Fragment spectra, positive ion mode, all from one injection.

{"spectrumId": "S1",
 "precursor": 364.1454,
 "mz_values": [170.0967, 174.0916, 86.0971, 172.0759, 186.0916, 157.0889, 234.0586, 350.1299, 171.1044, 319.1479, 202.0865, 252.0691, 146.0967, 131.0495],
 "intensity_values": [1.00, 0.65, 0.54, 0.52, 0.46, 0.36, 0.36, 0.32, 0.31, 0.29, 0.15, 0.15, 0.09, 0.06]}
Probably not a sample metabolite as such: calcium adduct ion, CaC12H28N4O4S+. Estimated probability 0.52. Retention 20.4 min.

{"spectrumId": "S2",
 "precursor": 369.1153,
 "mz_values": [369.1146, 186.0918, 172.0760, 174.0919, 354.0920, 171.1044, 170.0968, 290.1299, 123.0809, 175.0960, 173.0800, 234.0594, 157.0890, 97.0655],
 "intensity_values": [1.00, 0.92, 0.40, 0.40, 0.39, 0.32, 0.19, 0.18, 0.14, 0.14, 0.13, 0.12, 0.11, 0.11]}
Small ions: 123.0809 C8H11O+, 97.0655 C6H9O+. Formula: undetermined. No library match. Retention 20.4 min.

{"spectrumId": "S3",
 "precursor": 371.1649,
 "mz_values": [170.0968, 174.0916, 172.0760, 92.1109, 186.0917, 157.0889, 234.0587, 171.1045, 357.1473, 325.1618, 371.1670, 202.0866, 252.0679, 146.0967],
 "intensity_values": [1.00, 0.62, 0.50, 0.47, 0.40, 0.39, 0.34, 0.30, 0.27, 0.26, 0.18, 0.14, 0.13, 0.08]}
Small ions: 146.0967 C10H12N+. Formula: undetermined. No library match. Retention 20.4 min.

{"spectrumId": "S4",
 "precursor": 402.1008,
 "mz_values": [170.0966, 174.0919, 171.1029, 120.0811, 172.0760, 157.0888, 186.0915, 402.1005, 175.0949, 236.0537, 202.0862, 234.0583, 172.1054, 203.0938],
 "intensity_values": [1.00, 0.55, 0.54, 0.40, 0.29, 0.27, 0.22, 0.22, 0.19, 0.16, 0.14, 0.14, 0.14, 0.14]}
Small ions: 120.0811 C8H10N+. Commonly read as 120.0811 (phenylalanine immonium), though other structures fit. Formula: undetermined. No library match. Retention 20.4 min.

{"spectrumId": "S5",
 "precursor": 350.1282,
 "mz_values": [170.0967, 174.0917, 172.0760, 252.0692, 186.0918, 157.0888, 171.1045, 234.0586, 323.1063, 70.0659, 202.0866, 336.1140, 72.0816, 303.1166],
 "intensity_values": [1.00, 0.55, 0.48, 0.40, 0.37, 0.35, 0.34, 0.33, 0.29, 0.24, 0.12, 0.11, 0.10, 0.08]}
Small ions: 72.0816 C4H10N+, 70.0659 C4H8N+. Commonly read as 70.0659 (proline immonium), though other structures fit. Formula: undetermined. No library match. Retention 20.4 min.

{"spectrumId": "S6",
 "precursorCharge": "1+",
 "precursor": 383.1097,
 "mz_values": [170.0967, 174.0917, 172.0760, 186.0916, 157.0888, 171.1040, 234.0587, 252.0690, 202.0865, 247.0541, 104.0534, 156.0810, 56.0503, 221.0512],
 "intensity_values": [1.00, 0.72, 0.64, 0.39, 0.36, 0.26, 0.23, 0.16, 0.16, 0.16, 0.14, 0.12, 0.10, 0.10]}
Tentatively CSCCC(NS(=O)(=O)c1cccc2c(N(C)C)cccc12)C(=O)O (C17H22N2O4S2, [M+H]+). Estimated probability 0.58. Retention 20.4 min.
Peaks:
247.0541: C12H11N2O2S+
234.0587: C12H12NO2S+
202.0865: C12H12NO2+
186.0916: C12H12NO+
172.0760: C11H10NO+
157.0888: C11H11N+•
156.0810: C11H10N+
104.0534: C4H10NS+
56.0503: C3H6N+
Structure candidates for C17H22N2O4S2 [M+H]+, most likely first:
CSCCC(NS(=O)(=O)c1cccc2c(N(C)C)cccc12)C(=O)O 58%
not listed 42%

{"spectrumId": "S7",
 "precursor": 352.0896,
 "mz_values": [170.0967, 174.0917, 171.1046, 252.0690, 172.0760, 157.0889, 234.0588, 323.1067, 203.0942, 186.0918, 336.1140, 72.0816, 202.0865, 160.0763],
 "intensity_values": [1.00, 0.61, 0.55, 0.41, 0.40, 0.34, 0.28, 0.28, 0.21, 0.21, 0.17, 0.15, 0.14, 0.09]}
Small ions: 72.0816 C4H10N+. Formula: undetermined. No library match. Retention 20.4 min.

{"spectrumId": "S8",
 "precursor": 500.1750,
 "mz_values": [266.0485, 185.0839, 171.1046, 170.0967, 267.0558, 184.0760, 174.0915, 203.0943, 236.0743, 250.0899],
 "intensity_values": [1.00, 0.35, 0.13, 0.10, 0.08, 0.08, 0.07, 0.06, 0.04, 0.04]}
Tentative formulas, best first: C26H30NO7S+ (score 0.45, explains 95%). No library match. Retention 20.4 min.

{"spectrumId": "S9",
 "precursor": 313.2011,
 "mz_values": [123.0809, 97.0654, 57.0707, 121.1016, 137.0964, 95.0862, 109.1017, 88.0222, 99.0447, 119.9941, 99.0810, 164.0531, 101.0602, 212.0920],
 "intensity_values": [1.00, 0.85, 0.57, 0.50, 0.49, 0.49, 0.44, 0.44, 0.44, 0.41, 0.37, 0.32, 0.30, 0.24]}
C17H29O5+; most likely C17H28O5 as [M+H]+. No structure assigned. Estimated probability 0.82. Retention 20.4 min.
Peaks:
137.0964: C9H13O+
123.0809: C8H11O+
121.1016: C9H13+
109.1017: C8H13+
101.0602: C5H9O2+
99.0810: C6H11O+
99.0447: C5H7O2+
97.0654: C6H9O+
95.0862: C7H11+
57.0707: C4H9+

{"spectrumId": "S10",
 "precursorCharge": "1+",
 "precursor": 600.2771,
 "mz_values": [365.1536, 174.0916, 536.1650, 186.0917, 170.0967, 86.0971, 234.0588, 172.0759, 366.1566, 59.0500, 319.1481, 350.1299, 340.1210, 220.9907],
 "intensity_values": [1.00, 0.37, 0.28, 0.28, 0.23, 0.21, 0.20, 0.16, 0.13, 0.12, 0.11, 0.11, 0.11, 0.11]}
Small ions: 86.0971 C5H12N+, 59.0500 C3H7O+. Formula: undetermined. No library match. Retention 20.4 min.

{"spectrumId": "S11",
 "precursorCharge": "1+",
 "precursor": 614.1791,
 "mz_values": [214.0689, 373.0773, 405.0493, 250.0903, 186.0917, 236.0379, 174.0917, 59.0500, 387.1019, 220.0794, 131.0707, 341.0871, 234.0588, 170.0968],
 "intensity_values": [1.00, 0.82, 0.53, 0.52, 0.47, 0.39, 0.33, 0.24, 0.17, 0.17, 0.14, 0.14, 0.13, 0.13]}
Small ions: 131.0707 C6H11O3+, 59.0500 C3H7O+. Formula: undetermined. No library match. Retention 20.4 min.

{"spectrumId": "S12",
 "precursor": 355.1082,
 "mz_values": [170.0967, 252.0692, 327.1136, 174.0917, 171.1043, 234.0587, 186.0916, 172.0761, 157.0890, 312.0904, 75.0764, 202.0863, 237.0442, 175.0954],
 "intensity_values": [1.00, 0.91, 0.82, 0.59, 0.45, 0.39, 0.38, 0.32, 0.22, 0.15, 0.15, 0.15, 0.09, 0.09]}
Precursor loses CO to 327.1136. Tentative formulas, best first: C14H19N4O5S+ (score 0.18, explains 75%). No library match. Retention 20.4 min.

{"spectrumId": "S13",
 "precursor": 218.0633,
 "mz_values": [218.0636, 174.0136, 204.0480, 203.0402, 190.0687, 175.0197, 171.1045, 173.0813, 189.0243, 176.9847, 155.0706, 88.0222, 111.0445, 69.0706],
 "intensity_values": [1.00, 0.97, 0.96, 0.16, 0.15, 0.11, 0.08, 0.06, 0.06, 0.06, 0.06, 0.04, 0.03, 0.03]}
Best ion formula, uncertain: C12H12NOS+. Estimated probability 0.69. Retention 20.4 min.
Peaks:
218.0636: C12H12NOS+ precursor
204.0480: C11H10NOS+ (loss of CH2)
203.0402: C11H9NOS+•
190.0687: C11H12NS+ (loss of CO)
174.0136: C10H6OS+•

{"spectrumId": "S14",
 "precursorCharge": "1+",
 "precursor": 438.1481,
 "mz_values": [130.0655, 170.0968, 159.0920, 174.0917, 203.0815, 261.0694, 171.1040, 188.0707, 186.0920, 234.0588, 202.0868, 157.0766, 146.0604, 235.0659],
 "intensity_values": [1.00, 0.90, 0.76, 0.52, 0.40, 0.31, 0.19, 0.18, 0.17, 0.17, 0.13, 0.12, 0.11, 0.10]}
Tentatively CN(C)c1cccc2c(S(=O)(=O)NC(Cc3c[nH]c4ccccc34)C(=O)O)cccc12 (C23H23N3O4S, [M+H]+). Class: Naphthalenes. Estimated probability 0.59. Retention 20.4 min.
Peaks:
234.0588: C12H12NO2S+
202.0868: C12H12NO2+
188.0707: C11H10NO2+
186.0920: C12H12NO+
159.0920: C10H11N2+
157.0766: C10H9N2+
146.0604: C9H8NO+
130.0655: C9H8N+
Structure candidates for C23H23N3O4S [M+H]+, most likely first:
CN(C)c1cccc2c(S(=O)(=O)NC(Cc3c[nH]c4ccccc34)C(=O)O)cccc12 59%
not listed 41%

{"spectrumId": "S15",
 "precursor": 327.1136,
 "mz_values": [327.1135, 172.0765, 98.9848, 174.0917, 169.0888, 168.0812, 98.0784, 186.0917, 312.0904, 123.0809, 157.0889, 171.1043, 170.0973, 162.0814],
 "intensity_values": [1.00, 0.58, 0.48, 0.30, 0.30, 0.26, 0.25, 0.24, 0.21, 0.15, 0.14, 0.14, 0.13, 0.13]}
Small ions: 123.0809 C8H11O+. Formula: undetermined. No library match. Retention 20.4 min.

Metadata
Source given for the study: environmental samples
Study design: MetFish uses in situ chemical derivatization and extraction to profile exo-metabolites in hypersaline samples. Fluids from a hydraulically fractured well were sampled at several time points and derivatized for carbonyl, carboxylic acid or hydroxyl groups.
Run details: method: amino acid targeted analysis; material: fracking fluid
Data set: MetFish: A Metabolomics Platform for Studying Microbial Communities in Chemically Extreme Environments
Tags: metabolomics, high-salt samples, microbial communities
